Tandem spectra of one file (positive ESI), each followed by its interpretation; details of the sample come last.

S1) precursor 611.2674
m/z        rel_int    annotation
81.070     6          C6H9+
93.070     8          C7H9+
95.086     8          C7H11+
119.086    9          C9H11+
121.101    6          C9H13+
126.022    66         C2H8NO3S+
133.101    7          C10H13+
157.101    10         C12H13+
169.101    7          C13H13+
183.117    10         C14H15+
185.132    7          C14H17+
197.132    6          C15H17+
199.148    7          C15H19+
208.064    19         C7H14NO4S+
209.132    15
211.149    7          C16H19+
227.142    13         C16H19O+
235.148    11
253.159    9
317.226    18
335.237    47
353.247    12
460.252    40
478.262    100
496.272    34
506.730    6
514.283    57         C26H44NO7S+ loss of H3NO3S
531.307    22
Best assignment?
C26H47N2O10S2+; most likely C26H43NO10S2 as [M+NH4]+. No structure assigned. Estimated probability 0.84. It comes off at 6.4 min.
Ranked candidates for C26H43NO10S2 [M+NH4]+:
6% CC(CCC(=O)NCCS(=O)(=O)O)C1CCC2C3C(=O)CC4CC(OS(=O)(=O)O)CCC4(C)C3CC(O)C12C (in silico)
4% CC(CCC(=O)NCCS(=O)(=O)O)C1CCC2C3C(OS(=O)(=O)O)CC4CC(=O)CCC4(C)C3CC(O)C12C (in silico)
90% something else

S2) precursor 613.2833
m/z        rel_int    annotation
81.070     6          C6H9+
95.086     8          C7H11+
105.070    8          C8H9+
107.086    8          C8H11+
119.086    9          C9H11+
126.022    63         C2H8NO3S+
133.102    7          C10H13+
143.086    6          C11H11+
145.101    9          C11H13+
147.117    6          C11H15+
157.101    11         C12H13+
159.117    11         C12H15+
171.117    6          C13H15+
183.117    7          C14H15+
185.133    9          C14H17+
199.149    12         C15H19+
208.064    12         C7H14NO4S+
209.133    20
211.149    6          C16H19+
213.164    10         C16H21+
227.144    16         C16H19O+
227.179    9          C17H23+
319.242    18
337.253    34
462.268    100
480.278    57
498.289    44
516.299    18         C26H46NO7S+ loss of H3NO3S
Annotation?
Composition C26H49N2O10S2+; not identified further. Class: Steroids and steroid derivatives. Estimated probability 0.97. It comes off at 6.2 min.

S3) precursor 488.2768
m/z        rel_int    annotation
69.070     9          C5H9+
70.065     35         C4H8N+
86.096     100        C5H12N+
91.054     4
116.071    80         C5H10NO2+
What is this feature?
Best ion formula, uncertain: C26H38N3O6+. Class: Carboxylic acids and derivatives. Estimated probability 0.88. It comes off at 6.2 min.

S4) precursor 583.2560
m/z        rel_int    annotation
50.922     5
108.042    6
297.123    16         C17H17N2O3+
308.326    6
412.102    6
583.254    100        precursor
Which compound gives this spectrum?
C33H35N4O6+; most likely C33H34N4O6 as [M+H]+. No structure assigned. Estimated probability 0.75. It comes off at 6.2 min.
Ranked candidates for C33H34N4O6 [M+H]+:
26% COc1nc2ccccc2c(Oc2ccc(NC(=O)C3(C(=O)Nc4cccc(CN5CCOCC5)c4)CC3)cc2)c1OC
74% something else

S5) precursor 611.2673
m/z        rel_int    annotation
55.055     10         C4H7+
81.070     8          C6H9+
95.085     7          C7H11+
107.085    6          C8H11+
126.022    95         C2H8NO3S+
143.087    8
157.101    16         C12H13+
159.117    6          C12H15+
169.101    12         C13H13+
183.117    11         C14H15+
197.132    8          C15H17+
199.148    11         C15H19+
208.063    14         C7H14NO4S+
209.132    22
223.147    7
225.164    8          C17H21+
227.143    17         C16H19O+
229.159    11         C16H21O+
235.148    14
253.159    10         C18H21O+
317.226    14
335.237    55
353.247    12
460.250    46         C23H40O7S+•
478.262    100
496.272    30
514.283    49         C26H44NO7S+ loss of H3NO3S
531.310    15         C26H47N2O7S+ loss of SO3
What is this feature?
C26H47N2O10S2+; most likely C26H43NO10S2 as [M+NH4]+. No structure assigned. Estimated probability 0.84. It comes off at 6.3 min.
Ranked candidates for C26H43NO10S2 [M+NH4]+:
6% CC(CCC(=O)NCCS(=O)(=O)O)C1CCC2C3C(=O)CC4CC(OS(=O)(=O)O)CCC4(C)C3CC(O)C12C (in silico)
4% CC(CCC(=O)NCCS(=O)(=O)O)C1CCC2C3C(OS(=O)(=O)O)CC4CC(=O)CCC4(C)C3CC(O)C12C (in silico)
90% something else

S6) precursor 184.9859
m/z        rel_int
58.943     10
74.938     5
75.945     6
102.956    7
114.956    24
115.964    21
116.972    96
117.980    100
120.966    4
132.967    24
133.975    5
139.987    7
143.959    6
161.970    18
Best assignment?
Likely inorganic or metal-containing ion. Estimated probability 0.80. It comes off at 6.3 min.

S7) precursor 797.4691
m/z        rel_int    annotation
61.029     21         C2H5O2+
81.070     34         C6H9+
85.028     43         C4H5O2+
91.039     29         C3H7O3+
93.070     24         C7H9+
95.013     31         C5H3O2+
95.086     74         C7H11+
97.029     21         C5H5O2+
105.070    21         C8H9+
107.086    41         C8H11+
109.101    55         C8H13+
119.086    34         C9H11+
121.101    33         C9H13+
133.102    27         C10H13+
135.117    29         C10H15+
141.018    100        C6H5O4+
147.117    18         C11H15+
159.117    18         C12H15+
161.133    31         C12H17+
163.060    23         C6H11O5+
163.148    22         C12H19+
177.164    19         C13H21+
201.164    21         C15H21+
203.179    31         C15H23+
217.195    21         C16H25+
405.352    18         C30H45+
423.362    91         C30H47O+
441.372    69         C30H49O2+
What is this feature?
[M+H]+ of C42H68O14; a weak lead is Soyasaponin III, CC1(C)CC(O)C2(C)CCC3(C)C(=CCC4C5(C)CCC(OC6OC(C(=O)O)C(O)C(O)C6OC6OC(CO)C(O)C(O)C6O)C(C)(CO)C5CCC43C)C2C1 or something close to it. Estimated probability 0.52. It comes off at 6.4 min.
Ranked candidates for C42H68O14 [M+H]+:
29% Soyasaponin III, CC1(C)CC(O)C2(C)CCC3(C)C(=CCC4C5(C)CCC(OC6OC(C(=O)O)C(O)C(O)C6OC6OC(CO)C(O)C(O)C6O)C(C)(CO)C5CCC43C)C2C1
71% something else

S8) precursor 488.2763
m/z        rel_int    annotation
69.070     7          C5H9+
70.065     36         C4H8N+
86.096     100        C5H12N+
91.054     4          C7H7+
116.071    80         C5H10NO2+
Which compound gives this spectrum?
Best ion formula, uncertain: C26H38N3O6+. Class: Carboxylic acids and derivatives. Estimated probability 0.88. It comes off at 6.4 min.

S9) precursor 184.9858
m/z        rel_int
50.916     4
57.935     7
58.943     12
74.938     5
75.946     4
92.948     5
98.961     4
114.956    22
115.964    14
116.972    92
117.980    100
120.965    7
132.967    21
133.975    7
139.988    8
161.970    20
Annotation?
Likely inorganic or metal-containing ion. Estimated probability 0.80. It comes off at 6.4 min.

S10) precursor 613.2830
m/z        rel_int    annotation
81.070     10         C6H9+
93.070     6          C7H9+
95.086     9          C7H11+
105.070    9          C8H9+
107.086    10         C8H11+
119.086    10         C9H11+
126.022    64         C2H8NO3S+
131.086    6          C10H11+
145.101    11         C11H13+
157.101    10         C12H13+
159.117    11         C12H15+
171.117    7          C13H15+
183.117    7          C14H15+
185.132    9          C14H17+
199.148    12         C15H19+
208.064    13         C7H14NO4S+
209.133    19
211.148    6          C16H19+
213.164    11         C16H21+
227.143    17         C16H19O+
227.178    8
241.195    7          C18H25+
319.242    19
337.252    34
462.267    100
480.277    57
498.289    44
516.299    18         C26H46NO7S+ loss of H3NO3S
Best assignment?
Composition C26H49N2O10S2+; not identified further. Class: Steroids and steroid derivatives. Estimated probability 0.97. It comes off at 6.4 min.

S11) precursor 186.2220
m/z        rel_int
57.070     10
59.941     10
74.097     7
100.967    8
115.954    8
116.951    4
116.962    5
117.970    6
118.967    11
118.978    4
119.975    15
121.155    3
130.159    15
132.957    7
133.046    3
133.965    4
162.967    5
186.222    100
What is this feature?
Composition C12H28N+; not identified further. It comes off at 6.3 min.

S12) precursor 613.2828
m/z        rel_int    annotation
81.070     8          C6H9+
93.070     7          C7H9+
95.086     9          C7H11+
105.070    7          C8H9+
107.086    8          C8H11+
119.086    9          C9H11+
126.022    63         C2H8NO3S+
131.085    6          C10H11+
133.101    7          C10H13+
145.101    10         C11H13+
147.117    6          C11H15+
157.101    10         C12H13+
159.117    11         C12H15+
183.117    6          C14H15+
185.133    8          C14H17+
199.148    12         C15H19+
208.064    14         C7H14NO4S+
209.133    20
211.148    6          C16H19+
213.164    10         C16H21+
227.143    17         C16H19O+
227.179    9          C17H23+
319.242    18
337.253    34
462.267    100
480.278    59
498.289    44
516.298    17         C26H46NO7S+ loss of H3NO3S
What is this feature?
Composition C26H49N2O10S2+; not identified further. Class: Steroids and steroid derivatives. Estimated probability 0.97. It comes off at 6.4 min.

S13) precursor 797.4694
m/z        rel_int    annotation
61.029     20         C2H5O2+
81.070     26         C6H9+
85.029     38         C4H5O2+
91.039     25         C3H7O3+
93.070     23         C7H9+
95.013     28         C5H3O2+
95.086     67         C7H11+
97.029     17         C5H5O2+
105.070    21         C8H9+
107.086    44         C8H11+
109.101    47         C8H13+
119.086    26         C9H11+
121.101    35         C9H13+
123.117    19         C9H15+
133.101    30         C10H13+
135.117    28         C10H15+
141.019    100        C6H5O4+
147.117    19         C11H15+
149.133    22         C11H17+
161.133    25         C12H17+
163.060    28         C6H11O5+
163.149    19         C12H19+
175.149    21         C13H19+
177.164    19         C13H21+
189.164    20         C14H21+
203.180    29         C15H23+
423.363    79         C30H47O+
441.373    83         C30H49O2+
Best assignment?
[M+H]+ of C42H68O14; a weak lead is Soyasaponin III, CC1(C)CC(O)C2(C)CCC3(C)C(=CCC4C5(C)CCC(OC6OC(C(=O)O)C(O)C(O)C6OC6OC(CO)C(O)C(O)C6O)C(C)(CO)C5CCC43C)C2C1 or something close to it. Estimated probability 0.52. It comes off at 6.2 min.
Ranked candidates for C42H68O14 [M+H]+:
29% Soyasaponin III, CC1(C)CC(O)C2(C)CCC3(C)C(=CCC4C5(C)CCC(OC6OC(C(=O)O)C(O)C(O)C6OC6OC(CO)C(O)C(O)C6O)C(C)(CO)C5CCC43C)C2C1
71% something else

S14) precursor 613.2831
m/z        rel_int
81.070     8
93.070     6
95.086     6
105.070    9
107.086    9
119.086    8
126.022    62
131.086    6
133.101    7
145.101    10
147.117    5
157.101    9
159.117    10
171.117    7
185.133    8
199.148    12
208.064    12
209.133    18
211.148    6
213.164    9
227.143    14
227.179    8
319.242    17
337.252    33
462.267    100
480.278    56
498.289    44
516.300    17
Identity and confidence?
Composition C26H49N2O10S2+; not identified further. It comes off at 6.3 min.

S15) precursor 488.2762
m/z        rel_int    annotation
69.070     8          C5H9+
70.065     35         C4H8N+
86.096     100        C5H12N+
91.054     4          C7H7+
116.071    78         C5H10NO2+
232.133    2
Identity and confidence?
Best ion formula, uncertain: C26H38N3O6+. Class: Carboxylic acids and derivatives. Estimated probability 0.88. It comes off at 6.3 min.

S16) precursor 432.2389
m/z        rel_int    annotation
53.894     5
57.034     5          C3H5O+
57.051     5
69.034     7          C4H5O+
79.054     9          C6H7+
91.054     11         C7H7+
93.070     16         C7H9+
105.070    100        C8H9+
107.086    9          C8H11+
119.086    15         C9H11+
121.065    18         C8H9O+
133.101    12         C10H13+
154.955    6
248.058    7
274.245    7
414.312    10
What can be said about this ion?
Best ion formula, uncertain: C24H34NO6+. Estimated probability 0.85. It comes off at 6.3 min.

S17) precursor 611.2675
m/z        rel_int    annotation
81.070     7          C6H9+
93.070     7          C7H9+
108.012    7          C2H6NO2S+
119.085    8          C9H11+
126.022    81         C2H8NO3S+
133.102    8          C10H13+
143.086    8          C11H11+
145.101    8          C11H13+
157.102    10         C12H13+
159.117    7          C12H15+
169.102    8          C13H13+
171.116    6          C13H15+
183.116    9          C14H15+
197.133    9          C15H17+
208.064    17         C7H14NO4S+
209.132    10
227.143    15         C16H19O+
235.148    16
241.159    6          C17H21O+
253.160    7          C18H21O+
317.227    18
335.237    41
353.247    15
460.251    37
478.262    100
496.273    28
514.283    52         C26H44NO7S+ loss of H3NO3S
531.310    16         C26H47N2O7S+ loss of SO3
Best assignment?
C26H47N2O10S2+; most likely C26H43NO10S2 as [M+NH4]+. No structure assigned. Estimated probability 0.85. It comes off at 6.3 min.
Ranked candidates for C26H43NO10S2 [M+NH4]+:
6% CC(CCC(=O)NCCS(=O)(=O)O)C1CCC2C3C(=O)CC4CC(OS(=O)(=O)O)CCC4(C)C3CC(O)C12C (in silico)
4% CC(CCC(=O)NCCS(=O)(=O)O)C1CCC2C3C(OS(=O)(=O)O)CC4CC(=O)CCC4(C)C3CC(O)C12C (in silico)
90% something else

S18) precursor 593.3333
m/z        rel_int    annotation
120.080    4
124.076    19         C7H10NO+
136.076    6          C8H10NO+
138.091    4          C8H12NO+
149.182    3
164.071    5          C9H10NO2+
174.014    3
180.102    100        C10H14NO2+
226.092    4
241.749    4
285.160    10         C17H21N2O2+
303.171    46         C17H23N2O3+
343.164    12         C19H23N2O4+
344.174    17         C19H24N2O4+•
468.250    10         C26H34N3O5+
593.333    17         precursor
Identity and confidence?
Likely Urobilinogen, CCC1=C(C)C(Cc2[nH]c(Cc3[nH]c(CC4NC(=O)C(C)=C4CC)c(C)c3CCC(=O)O)c(CCC(=O)O)c2C)NC1=O (C33H44N4O6, [M+H]+). Class: Tetrapyrroles and derivatives. Estimated probability 0.71. It comes off at 6.2 min.
Ranked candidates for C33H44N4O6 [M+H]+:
71% Urobilinogen, CCC1=C(C)C(Cc2[nH]c(Cc3[nH]c(CC4NC(=O)C(C)=C4CC)c(C)c3CCC(=O)O)c(CCC(=O)O)c2C)NC1=O
6% CCC1=C(C)C(Cc2[nH]c(Cc3[nH]c(CC4NC(=O)C(CC)=C4C)c(C)c3CCC(=O)O)c(CCC(=O)O)c2C)NC1=O
23% something else

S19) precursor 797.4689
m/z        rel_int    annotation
61.029     25         C2H5O2+
81.070     29         C6H9+
85.028     53         C4H5O2+
91.039     24         C3H7O3+
93.070     20         C7H9+
95.013     33         C5H3O2+
95.086     68         C7H11+
97.028     23         C5H5O2+
105.070    20         C8H9+
107.086    38         C8H11+
109.101    49         C8H13+
119.086    32         C9H11+
121.101    37         C9H13+
133.101    38         C10H13+
135.117    30         C10H15+
141.018    100        C6H5O4+
147.117    24         C11H15+
149.133    21         C11H17+
161.133    22         C12H17+
163.060    27         C6H11O5+
163.148    20         C12H19+
175.148    20         C13H19+
177.164    20         C13H21+
189.164    22         C14H21+
203.180    40         C15H23+
405.351    20         C30H45+
423.362    98         C30H47O+
441.373    85         C30H49O2+
Which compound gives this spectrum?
[M+H]+ of C42H68O14; a weak lead is Soyasaponin III, CC1(C)CC(O)C2(C)CCC3(C)C(=CCC4C5(C)CCC(OC6OC(C(=O)O)C(O)C(O)C6OC6OC(CO)C(O)C(O)C6O)C(C)(CO)C5CCC43C)C2C1 or something close to it. Estimated probability 0.52. It comes off at 6.3 min.
Ranked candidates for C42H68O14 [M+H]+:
29% Soyasaponin III, CC1(C)CC(O)C2(C)CCC3(C)C(=CCC4C5(C)CCC(OC6OC(C(=O)O)C(O)C(O)C6OC6OC(CO)C(O)C(O)C6O)C(C)(CO)C5CCC43C)C2C1
71% something else

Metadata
Sample origin: Mus musculus
MS platform: Q Exactive
Study design: Fecal metabolomes of mice made hyperglycemic with streptozotocin or given a sham vehicle, then treated with antibiotic. The study asks how hyperglycemia affects gut metabolome resilience to antibiotic treatment.
Run details: method: Q Exactive; strain: C57BL/6J; material: feces
Dataset: Hyperglycemic Gut Antibiotic Resilience
